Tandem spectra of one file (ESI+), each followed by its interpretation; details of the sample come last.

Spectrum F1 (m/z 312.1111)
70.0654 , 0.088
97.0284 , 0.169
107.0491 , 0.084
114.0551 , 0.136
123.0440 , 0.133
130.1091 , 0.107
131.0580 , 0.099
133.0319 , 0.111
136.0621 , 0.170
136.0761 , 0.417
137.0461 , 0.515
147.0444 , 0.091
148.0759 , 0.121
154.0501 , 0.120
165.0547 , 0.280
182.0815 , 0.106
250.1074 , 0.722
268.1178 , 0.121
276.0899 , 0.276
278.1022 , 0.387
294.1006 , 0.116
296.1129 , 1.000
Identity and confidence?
Precursor loses H2O to 294.1006, 2 H2O to 276.0899. Small ions: 154.0501 C7H8NO3+, 137.0461 C5H5N4O+, 136.0761 C8H10NO+, 136.0621 C5H6N5+, 123.0440 C7H7O2+, 114.0551 C5H8NO2+, 107.0491 C7H7O+, 97.0284 C5H5O2+, 70.0654 C4H8N+. Commonly read as 136.0761 (tyrosine immonium), 136.0621 (protonated adenine), though other structures fit. It comes off at 21 s.

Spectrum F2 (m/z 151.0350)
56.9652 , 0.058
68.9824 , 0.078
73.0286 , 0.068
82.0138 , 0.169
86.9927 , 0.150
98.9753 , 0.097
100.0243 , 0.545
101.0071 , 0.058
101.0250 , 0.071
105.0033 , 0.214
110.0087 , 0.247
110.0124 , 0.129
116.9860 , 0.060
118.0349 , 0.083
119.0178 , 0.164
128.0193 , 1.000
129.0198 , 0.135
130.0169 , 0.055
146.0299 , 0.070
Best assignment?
Reads as magnesium adduct ion (MgC5H7N2O2+). A better scan would help confirm this. It comes off at 15 s.

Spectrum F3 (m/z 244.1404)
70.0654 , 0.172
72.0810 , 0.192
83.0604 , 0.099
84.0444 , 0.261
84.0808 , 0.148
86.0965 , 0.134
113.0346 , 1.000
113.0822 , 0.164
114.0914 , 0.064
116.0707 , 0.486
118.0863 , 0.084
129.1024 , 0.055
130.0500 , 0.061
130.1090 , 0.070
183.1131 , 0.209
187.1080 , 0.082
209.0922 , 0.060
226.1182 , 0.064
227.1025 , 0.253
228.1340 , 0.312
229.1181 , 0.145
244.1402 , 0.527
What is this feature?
Small ions: 129.1024 C6H13N2O+, 114.0914 C6H12NO+, 113.0822 C4H9N4+, 113.0346 C4H5N2O2+, 86.0965 C5H12N+, 84.0808 C5H10N+, 84.0444 C4H6NO+, 83.0604 C4H7N2+, 72.0810 C4H10N+, 70.0654 C4H8N+. Commonly read as 84.0444 (glutamate or glutamine fragment), 70.0654 (proline immonium), though other structures fit. It comes off at 20 s.

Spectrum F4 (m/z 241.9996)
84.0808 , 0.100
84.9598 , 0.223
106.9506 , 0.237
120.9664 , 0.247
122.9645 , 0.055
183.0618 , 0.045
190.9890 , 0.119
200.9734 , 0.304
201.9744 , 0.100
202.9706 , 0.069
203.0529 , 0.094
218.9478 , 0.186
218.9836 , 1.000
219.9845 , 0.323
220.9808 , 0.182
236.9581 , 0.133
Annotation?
Reads as inorganic or metal-containing ion. It comes off at 14 s.

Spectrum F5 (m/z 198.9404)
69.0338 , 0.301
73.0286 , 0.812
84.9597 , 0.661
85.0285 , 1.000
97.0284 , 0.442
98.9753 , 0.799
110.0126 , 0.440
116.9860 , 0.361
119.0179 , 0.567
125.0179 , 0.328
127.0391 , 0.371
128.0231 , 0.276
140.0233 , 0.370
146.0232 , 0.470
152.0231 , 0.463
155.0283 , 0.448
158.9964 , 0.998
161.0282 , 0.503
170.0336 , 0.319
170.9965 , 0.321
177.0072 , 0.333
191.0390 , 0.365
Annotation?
Not annotated. It comes off at 14 s.

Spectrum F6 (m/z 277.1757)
70.0654 , 0.319 C4H8N+
72.0810 , 0.250 C4H10N+
84.0444 , 0.198 C4H6NO+ loss of C8H19NO4
84.0808 , 0.259 C5H10N+ loss of C7H15NO5
86.0965 , 0.589 C5H12N+ loss of C7H13NO5
88.0393 , 0.251 C3H6NO2+ loss of C9H19NO3
104.0528 , 0.155
127.0391 , 0.141 C6H7O3+ loss of C6H18N2O2
128.1072 , 0.534 C7H14NO+ loss of C5H11NO4
130.0500 , 0.156 C5H8NO3+ loss of C7H17NO2
130.0866 , 0.128 C6H12NO2+ loss of C6H13NO3
132.1022 , 0.240 C6H14NO2+ loss of C6H11NO3
144.1021 , 0.149 C7H14NO2+ loss of C5H11NO3
150.0915 , 0.215 C9H12NO+ loss of C3H13NO4
166.0532 , 0.277
223.1441 , 1.000 C12H19N2O2+ loss of 3 H2O
224.1473 , 0.166
230.1387 , 0.478 C11H20NO4+ loss of CH5NO
231.1420 , 0.185
258.1334 , 0.356
259.1368 , 0.209
277.1755 , 0.189 C12H25N2O5+ (precursor)
Identity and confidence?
C12H25N2O5+; most likely C12H24N2O5 as [M+H]+. No structure assigned. A better scan would help confirm this. It comes off at 21 s.
Chance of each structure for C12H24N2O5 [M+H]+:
  CC(=O)NCCCCCNCC(=O)C(O)C(O)CO (in silico): 0.10
  not listed: 0.90

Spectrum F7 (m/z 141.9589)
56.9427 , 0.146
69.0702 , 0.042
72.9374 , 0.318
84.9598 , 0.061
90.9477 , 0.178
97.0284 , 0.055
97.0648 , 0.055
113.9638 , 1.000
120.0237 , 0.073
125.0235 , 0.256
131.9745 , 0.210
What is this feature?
Reads as inorganic or metal-containing ion. It comes off at 24 s.

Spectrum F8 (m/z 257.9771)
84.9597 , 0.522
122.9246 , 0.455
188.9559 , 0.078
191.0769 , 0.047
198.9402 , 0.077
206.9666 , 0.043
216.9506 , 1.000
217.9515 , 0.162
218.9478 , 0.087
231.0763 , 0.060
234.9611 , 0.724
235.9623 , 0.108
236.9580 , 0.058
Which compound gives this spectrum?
Reads as inorganic or metal-containing ion. It comes off at 13 s.

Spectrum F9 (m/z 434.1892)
70.0654 , 0.102 C4H8N+
72.0810 , 0.303 C4H10N+
84.0808 , 0.063 C5H10N+
86.0964 , 0.044 C5H12N+
110.0964 , 0.068 C7H12N+
112.0393 , 0.077 C5H6NO2+
112.1121 , 0.071 C7H14N+
127.0868 , 0.188 C6H11N2O+
129.1391 , 0.044 C7H17N2+
169.0972 , 0.599 C8H13N2O2+
170.1008 , 0.055
183.1130 , 0.067 C9H15N2O2+
201.0696 , 0.335
235.0569 , 0.060
240.1703 , 0.079 C12H22N3O2+ loss of C5H10N2O2S2
257.1967 , 0.066 C12H25N4O2+ loss of C5H7NO2S2
272.1422 , 0.055 C12H22N3O2S+ loss of C5H10N2O2S
306.1304 , 0.074 C12H24N3O2S2+ loss of C5H8N2O2
323.1566 , 0.161 C12H27N4O2S2+ loss of C5H5NO2
324.1598 , 0.041
416.1780 , 0.089 C17H30N5O3S2+ loss of H2O
434.1888 , 1.000 C17H32N5O4S2+ (precursor)
Annotation?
C17H32N5O4S2+; most likely C17H31N5O4S2 as [M+H]+. No structure assigned. Class: Carboxylic acids and derivatives. It comes off at 24 s.

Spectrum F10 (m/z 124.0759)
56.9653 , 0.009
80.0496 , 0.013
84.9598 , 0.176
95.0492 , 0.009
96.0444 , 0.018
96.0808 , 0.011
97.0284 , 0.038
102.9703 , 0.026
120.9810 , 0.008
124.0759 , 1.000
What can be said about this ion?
Composition C7H10NO+; not identified further. A better scan would help confirm this. It comes off at 21 s.

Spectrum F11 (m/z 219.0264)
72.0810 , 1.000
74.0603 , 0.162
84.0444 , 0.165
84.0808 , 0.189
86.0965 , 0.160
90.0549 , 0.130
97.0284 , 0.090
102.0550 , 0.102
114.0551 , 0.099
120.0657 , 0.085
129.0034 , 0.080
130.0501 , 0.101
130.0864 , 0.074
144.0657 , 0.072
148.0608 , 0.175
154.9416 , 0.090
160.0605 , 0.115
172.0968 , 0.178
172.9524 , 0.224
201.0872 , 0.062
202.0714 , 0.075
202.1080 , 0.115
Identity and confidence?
Small ions: 130.0501 C5H8NO3+, 114.0551 C5H8NO2+, 102.0550 C4H8NO2+, 97.0284 C5H5O2+, 90.0549 C3H8NO2+, 84.0444 C4H6NO+, 74.0603 C3H8NO+. Commonly read as 84.0444 (glutamate or glutamine fragment), though other structures fit. It comes off at 17 s.

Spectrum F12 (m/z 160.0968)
55.0547 , 0.064 C4H7+ loss of C3H7NO3
56.0499 , 0.016 C3H6N+ loss of C4H8O3
60.0812 , 0.177 C3H10N+ loss of C4H4O3
70.0654 , 0.023 C4H8N+ loss of C3H6O3
72.0810 , 0.019 C4H10N+ loss of C3H4O3
72.9373 , 0.031
74.0602 , 0.034 C3H8NO+ loss of C4H6O2
83.0492 , 0.019 C5H7O+ loss of C2H7NO2
87.0440 , 0.015 C4H7O2+ loss of C3H7NO
88.0757 , 0.042 C4H10NO+ loss of C3H4O2
90.9476 , 0.019
98.0601 , 0.016 C5H8NO+ loss of C2H6O2
101.0597 , 0.242 C5H9O2+ loss of C2H5NO
102.0549 , 0.063 C4H8NO2+ loss of C3H6O
113.0822 , 0.020
113.9637 , 0.224
114.0550 , 0.019 C5H8NO2+ loss of C2H6O
114.0914 , 0.021 C6H12NO+ loss of CH2O2
116.0707 , 0.016 C5H10NO2+ loss of C2H4O
131.9744 , 0.069
141.9587 , 0.016
160.0967 , 1.000 C7H14NO3+ (precursor)
Which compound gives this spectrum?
C7H14NO3+; most likely C7H13NO3 as [M+H]+. No structure assigned. It comes off at 18 s.

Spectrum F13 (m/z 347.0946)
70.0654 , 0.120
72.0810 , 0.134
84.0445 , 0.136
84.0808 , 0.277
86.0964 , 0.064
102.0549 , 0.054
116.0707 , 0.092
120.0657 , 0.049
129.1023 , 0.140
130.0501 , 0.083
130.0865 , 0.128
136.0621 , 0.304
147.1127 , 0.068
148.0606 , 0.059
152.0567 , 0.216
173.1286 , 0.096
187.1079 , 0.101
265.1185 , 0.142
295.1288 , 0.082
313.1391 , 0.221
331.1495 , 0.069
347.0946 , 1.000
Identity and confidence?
Small ions: 148.0606 C5H10NO4+, 136.0621 C5H6N5+, 130.0865 C6H12NO2+, 130.0501 C5H8NO3+, 129.1023 C6H13N2O+, 120.0657 C4H10NO3+, 116.0707 C5H10NO2+, 102.0549 C4H8NO2+, 86.0964 C5H12N+, 84.0808 C5H10N+, 84.0445 C4H6NO+, 72.0810 C4H10N+, 70.0654 C4H8N+. Commonly read as 136.0621 (protonated adenine), 86.0964 (leucine or isoleucine immonium), 84.0808 (lysine or pipecolate immonium), though other structures fit. It comes off at 18 s.

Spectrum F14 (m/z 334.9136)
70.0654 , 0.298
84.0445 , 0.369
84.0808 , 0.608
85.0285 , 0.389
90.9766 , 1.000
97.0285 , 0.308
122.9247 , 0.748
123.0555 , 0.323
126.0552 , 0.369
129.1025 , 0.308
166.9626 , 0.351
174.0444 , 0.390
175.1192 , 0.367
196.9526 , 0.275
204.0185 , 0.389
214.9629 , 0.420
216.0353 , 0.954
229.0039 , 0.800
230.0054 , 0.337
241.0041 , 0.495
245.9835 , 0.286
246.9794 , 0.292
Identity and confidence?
Small ions: 129.1025 C6H13N2O+, 126.0552 C6H8NO2+, 123.0555 C6H7N2O+, 97.0285 C5H5O2+, 85.0285 C4H5O2+, 84.0808 C5H10N+, 84.0445 C4H6NO+, 70.0654 C4H8N+. Commonly read as 84.0808 (lysine or pipecolate immonium), 84.0445 (glutamate or glutamine fragment), 70.0654 (proline immonium), though other structures fit. It comes off at 14 s.

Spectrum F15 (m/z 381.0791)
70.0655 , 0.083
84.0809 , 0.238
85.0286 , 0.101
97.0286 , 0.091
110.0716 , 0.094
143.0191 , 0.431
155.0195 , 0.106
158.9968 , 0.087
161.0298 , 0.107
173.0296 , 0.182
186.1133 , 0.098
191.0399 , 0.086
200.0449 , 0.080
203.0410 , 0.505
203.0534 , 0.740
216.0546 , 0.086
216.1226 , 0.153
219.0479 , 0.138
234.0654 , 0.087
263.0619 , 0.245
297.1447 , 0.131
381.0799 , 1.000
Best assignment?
Small ions: 110.0716 C5H8N3+, 97.0286 C5H5O2+, 85.0286 C4H5O2+, 84.0809 C5H10N+, 70.0655 C4H8N+. Commonly read as 84.0809 (lysine or pipecolate immonium), though other structures fit. It comes off at 16 s.

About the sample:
Source: Homo sapiens
MS platform: Q Exactive
Material: stool
Clinical group: schizophrenia
Method: positive mode, Q Exactive
Project: Schizophrenia and aging study
Tags: Metabolomics, Stool, LC/MS
Repository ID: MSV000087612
